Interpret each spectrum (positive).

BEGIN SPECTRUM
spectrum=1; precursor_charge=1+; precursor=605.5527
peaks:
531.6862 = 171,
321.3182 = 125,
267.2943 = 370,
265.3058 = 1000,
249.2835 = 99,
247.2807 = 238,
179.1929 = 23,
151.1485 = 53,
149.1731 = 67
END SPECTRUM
Ion formula C39H73O4+; adduct and structure open. A better scan would help confirm this. Much of the strong signal is not assigned to this ion. RT = 1141 s

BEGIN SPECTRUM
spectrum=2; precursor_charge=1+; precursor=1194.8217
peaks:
899.6069 = 243 = C56H83O9+,
843.5439 = 258 = C52H75O9+,
787.4808 = 292 = C48H67O9+,
731.4183 = 720 = C44H59O9+,
729.2927 = 129 = C41H45O12+,
675.3554 = 667 = C40H51O9+,
619.2926 = 618,
563.2297 = 1000,
415.1768 = 161 = C23H27O7+,
219.1752 = 481 = C15H23O+
END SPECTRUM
Ion formula probably C73H112NO12+. RT = 1145 s

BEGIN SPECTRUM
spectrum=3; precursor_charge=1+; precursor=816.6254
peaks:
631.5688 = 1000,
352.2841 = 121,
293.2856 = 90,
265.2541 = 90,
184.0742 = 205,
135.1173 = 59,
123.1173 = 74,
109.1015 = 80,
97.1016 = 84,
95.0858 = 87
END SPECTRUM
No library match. No formula scored well. By mass alone: 135.1173 C10H15+, 123.1173 C9H15+, 109.1015 C8H13+, 97.1016 C7H13+, 95.0858 C7H11+. RT = 1148 s

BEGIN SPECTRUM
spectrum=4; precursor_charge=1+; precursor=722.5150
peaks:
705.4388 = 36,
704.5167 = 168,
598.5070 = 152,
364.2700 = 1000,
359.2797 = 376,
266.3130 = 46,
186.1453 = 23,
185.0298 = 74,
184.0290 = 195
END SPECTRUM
Ion formula probably C41H73NO7P+. RT = 1149 s

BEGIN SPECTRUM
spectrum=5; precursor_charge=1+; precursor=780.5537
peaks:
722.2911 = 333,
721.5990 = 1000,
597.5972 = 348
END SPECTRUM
Ion formula C42H80NNaO8P+; adduct and structure open. A better scan would help confirm this. Much of the strong signal is not assigned to this ion. RT = 1152 s

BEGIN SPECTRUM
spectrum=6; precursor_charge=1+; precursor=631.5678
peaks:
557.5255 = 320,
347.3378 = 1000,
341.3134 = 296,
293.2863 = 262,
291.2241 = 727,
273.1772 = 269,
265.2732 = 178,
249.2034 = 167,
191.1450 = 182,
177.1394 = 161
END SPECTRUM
Ion formula probably C41H75O4+. Much of the strong signal is not assigned to this ion. RT = 1154 s

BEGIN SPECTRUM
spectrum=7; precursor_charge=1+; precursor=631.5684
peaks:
631.5688 = 1000 = C41H75O4+ (precursor),
341.3064 = 174 = C21H41O3+,
267.2695 = 96 = C18H35O+,
135.1175 = 82 = C10H15+,
123.1174 = 203 = C9H15+,
121.1017 = 113 = C9H13+,
111.1173 = 89 = C8H15+,
109.1016 = 360 = C8H13+,
97.1016 = 235 = C7H13+,
95.0859 = 543 = C7H11+
END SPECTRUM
Likely formula C41H76O5 ([M+H-H2O]+, ion C41H75O4+). Likely class: Glycerolipids. RT = 1166 s

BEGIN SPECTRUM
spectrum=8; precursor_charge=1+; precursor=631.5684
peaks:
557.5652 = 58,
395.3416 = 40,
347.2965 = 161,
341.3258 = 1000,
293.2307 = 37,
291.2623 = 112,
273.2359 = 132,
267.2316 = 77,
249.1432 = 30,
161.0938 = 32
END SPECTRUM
Ion formula probably C41H75O4+. Much of the strong signal is not assigned to this ion. RT = 1166 s

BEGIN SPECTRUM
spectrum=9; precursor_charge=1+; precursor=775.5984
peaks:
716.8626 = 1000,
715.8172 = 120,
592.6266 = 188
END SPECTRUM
Ion formula probably C42H84N2O8P+. A better scan would help confirm this. Much of the strong signal is not assigned to this ion. RT = 1175 s

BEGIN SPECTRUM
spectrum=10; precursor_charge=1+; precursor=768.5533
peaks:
768.5545 = 106 = C41H80NNaO8P+ (precursor),
709.4811 = 259 = C38H71NaO8P+ (C3H9N lost),
585.4882 = 677,
563.5062 = 428 = C36H67O4+,
453.2396 = 24,
184.0742 = 217,
146.9825 = 1000 = C2H5NaO4P+
END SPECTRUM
Likely formula C41H80NO8P ([M+Na]+, ion C41H80NNaO8P+). Likely class: Glycerophospholipids. RT = 1178 s

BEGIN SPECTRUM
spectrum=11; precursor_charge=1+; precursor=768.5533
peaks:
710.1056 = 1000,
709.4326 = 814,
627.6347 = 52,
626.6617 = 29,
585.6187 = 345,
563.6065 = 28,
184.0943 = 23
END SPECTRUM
Ion formula probably C41H80NNaO8P+. A better scan would help confirm this. Much of the strong signal is not assigned to this ion. RT = 1178 s

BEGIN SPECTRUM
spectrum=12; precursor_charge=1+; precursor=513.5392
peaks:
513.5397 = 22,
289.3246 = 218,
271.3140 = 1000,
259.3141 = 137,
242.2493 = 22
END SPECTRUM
Likely inorganic or metal-containing ion. A better scan would help confirm this. RT = 1189 s

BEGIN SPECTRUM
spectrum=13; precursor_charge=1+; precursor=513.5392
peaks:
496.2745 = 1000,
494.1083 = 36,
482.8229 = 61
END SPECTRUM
Likely inorganic or metal-containing ion. A better scan would help confirm this. RT = 1189 s

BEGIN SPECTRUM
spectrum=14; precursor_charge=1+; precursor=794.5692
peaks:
735.4964 = 72 = C40H73NaO8P+ (C3H9N lost),
611.5035 = 270,
589.5215 = 167 = C38H69O4+,
186.0784 = 28,
185.0777 = 154,
184.0741 = 1000,
146.9824 = 392 = C2H5NaO4P+,
125.0003 = 25
END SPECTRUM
Ion formula probably C43H82NNaO8P+. Likely class: Glycerophospholipids. RT = 1194 s

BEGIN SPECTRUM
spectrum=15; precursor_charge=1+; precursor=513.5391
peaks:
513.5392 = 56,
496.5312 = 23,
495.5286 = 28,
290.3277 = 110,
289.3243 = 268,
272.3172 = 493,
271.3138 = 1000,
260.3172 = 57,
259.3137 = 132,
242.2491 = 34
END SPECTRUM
Likely inorganic or metal-containing ion. A better scan would help confirm this. RT = 1198 s

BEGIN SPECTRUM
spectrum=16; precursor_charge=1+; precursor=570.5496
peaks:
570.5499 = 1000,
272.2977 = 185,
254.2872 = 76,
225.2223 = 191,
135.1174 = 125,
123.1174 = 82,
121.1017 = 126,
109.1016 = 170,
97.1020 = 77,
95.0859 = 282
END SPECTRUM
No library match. No formula scored well. By mass alone: 135.1174 C10H15+, 123.1174 C9H15+, 121.1017 C9H13+, 109.1016 C8H13+, 97.1020 C7H13+, 95.0859 C7H11+. RT = 1201 s

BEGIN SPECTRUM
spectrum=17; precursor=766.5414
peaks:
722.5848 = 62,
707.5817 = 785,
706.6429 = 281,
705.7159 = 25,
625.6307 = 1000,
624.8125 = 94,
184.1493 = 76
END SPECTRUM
Ion formula probably C43H77NO8P+. Much of the strong signal is not assigned to this ion. RT = 1208 s

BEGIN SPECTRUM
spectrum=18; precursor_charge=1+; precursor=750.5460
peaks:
732.5950 = 346,
609.6246 = 67,
390.3598 = 1000 = C22H48NO4+,
387.3854 = 870 = C24H51O3+,
361.3724 = 284
END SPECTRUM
Probably PE 38:4, C43H78NO8P, as [M+H-H2O]+. RT = 1223 s

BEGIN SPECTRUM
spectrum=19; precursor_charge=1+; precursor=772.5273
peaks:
729.4859 = 148 = C41H71NaO7P+ (C2H5N lost),
631.5088 = 146 = C41H68NaO3+ (C2H8NO4P lost),
609.5268 = 41 = C41H69O3+ (C2H7NNaO4P lost),
489.2396 = 80 = C25H39NaO6P+,
279.2696 = 73 = C19H35O+,
184.0741 = 1000,
164.0091 = 244 = C2H8NNaO4P+,
145.9984 = 42 = C2H6NNaO3P+,
120.9666 = 201,
95.0859 = 31
END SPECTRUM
Ion formula probably C43H76NNaO7P+. Likely class: Glycerophospholipids. RT = 1226 s

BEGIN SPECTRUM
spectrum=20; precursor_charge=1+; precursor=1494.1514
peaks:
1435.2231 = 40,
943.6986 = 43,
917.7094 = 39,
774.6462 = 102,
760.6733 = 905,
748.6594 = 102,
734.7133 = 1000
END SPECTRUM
Ion formula probably C80H164N2NaO16P2+. This ion alone may not settle the call. Much of the strong signal is not assigned to this ion. RT = 1227 s

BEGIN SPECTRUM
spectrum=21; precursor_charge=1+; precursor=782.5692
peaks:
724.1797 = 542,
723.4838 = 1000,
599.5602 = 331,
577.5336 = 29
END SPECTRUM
Ion formula probably C42H82NNaO8P+. RT = 1230 s

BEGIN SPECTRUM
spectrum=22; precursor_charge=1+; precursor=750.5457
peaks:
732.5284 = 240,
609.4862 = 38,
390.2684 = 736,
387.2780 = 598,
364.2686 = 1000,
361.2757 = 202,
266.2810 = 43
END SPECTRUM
Ion formula probably C43H77NO7P+. A better scan would help confirm this. RT = 1231 s

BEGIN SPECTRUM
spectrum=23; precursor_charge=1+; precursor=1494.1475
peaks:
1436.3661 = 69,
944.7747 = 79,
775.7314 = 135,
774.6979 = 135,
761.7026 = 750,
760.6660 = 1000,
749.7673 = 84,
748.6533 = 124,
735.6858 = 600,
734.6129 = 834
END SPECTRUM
Ion formula probably C80H164N2NaO16P2+. This ion alone may not settle the call. Much of the strong signal is not assigned to this ion. RT = 1235 s

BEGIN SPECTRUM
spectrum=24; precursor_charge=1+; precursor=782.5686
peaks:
724.1339 = 1000,
723.5322 = 998 = C40H77NaO7P+ (C2H5NO lost),
599.6142 = 280 = C40H80NaO+ (C2H2NO7P lost),
577.6210 = 23
END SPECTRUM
Ion formula probably C42H82NNaO8P+. A better scan would help confirm this. RT = 1239 s

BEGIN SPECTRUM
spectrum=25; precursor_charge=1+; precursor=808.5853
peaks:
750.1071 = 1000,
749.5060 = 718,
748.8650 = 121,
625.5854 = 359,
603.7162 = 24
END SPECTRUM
Ion formula probably C44H84NNaO8P+. Much of the strong signal is not assigned to this ion. RT = 1245 s

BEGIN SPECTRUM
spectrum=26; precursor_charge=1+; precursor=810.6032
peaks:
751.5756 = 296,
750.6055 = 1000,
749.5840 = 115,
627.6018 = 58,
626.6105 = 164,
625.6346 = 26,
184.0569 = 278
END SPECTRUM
Ion formula probably C46H85NO8P+. A better scan would help confirm this. RT = 1257 s

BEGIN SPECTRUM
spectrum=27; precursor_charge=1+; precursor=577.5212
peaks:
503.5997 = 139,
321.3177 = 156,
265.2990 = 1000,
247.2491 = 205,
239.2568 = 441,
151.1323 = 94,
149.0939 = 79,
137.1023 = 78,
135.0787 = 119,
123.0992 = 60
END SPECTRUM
Ion formula probably C37H69O4+. Much of the strong signal is not assigned to this ion. RT = 1259 s

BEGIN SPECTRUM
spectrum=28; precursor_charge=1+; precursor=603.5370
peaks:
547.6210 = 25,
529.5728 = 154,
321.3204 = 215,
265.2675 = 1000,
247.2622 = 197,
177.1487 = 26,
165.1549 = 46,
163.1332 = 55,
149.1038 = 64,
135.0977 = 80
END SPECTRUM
Ion formula probably C39H71O4+. Much of the strong signal is not assigned to this ion. RT = 1267 s

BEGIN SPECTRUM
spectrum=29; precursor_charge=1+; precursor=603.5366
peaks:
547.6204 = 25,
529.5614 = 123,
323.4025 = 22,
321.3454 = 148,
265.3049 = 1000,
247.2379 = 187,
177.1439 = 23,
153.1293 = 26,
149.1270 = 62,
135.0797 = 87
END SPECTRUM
Ion formula probably C39H71O4+. Much of the strong signal is not assigned to this ion. RT = 1275 s

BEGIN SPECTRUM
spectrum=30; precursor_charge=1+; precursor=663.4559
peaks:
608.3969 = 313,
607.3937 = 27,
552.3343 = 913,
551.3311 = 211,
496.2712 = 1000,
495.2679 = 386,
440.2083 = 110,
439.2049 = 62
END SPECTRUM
[M+H]+ of C42H63O4P, probably Tris(2,4-di-tert-butylphenyl)phosphate, CC(C)(C)c1ccc(OP(=O)(Oc2ccc(C(C)(C)C)cc2C(C)(C)C)Oc2ccc(C(C)(C)C)cc2C(C)(C)C)c(C(C)(C)C)c1. RT = 1280 s

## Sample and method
Sample origin: Homo sapiens
Acquired on: LTQ Orbitrap Velos
Treatment: viral protein NSP6 plasmid
Time: 48 h
Strain: HEK293T
Material: cells
Study: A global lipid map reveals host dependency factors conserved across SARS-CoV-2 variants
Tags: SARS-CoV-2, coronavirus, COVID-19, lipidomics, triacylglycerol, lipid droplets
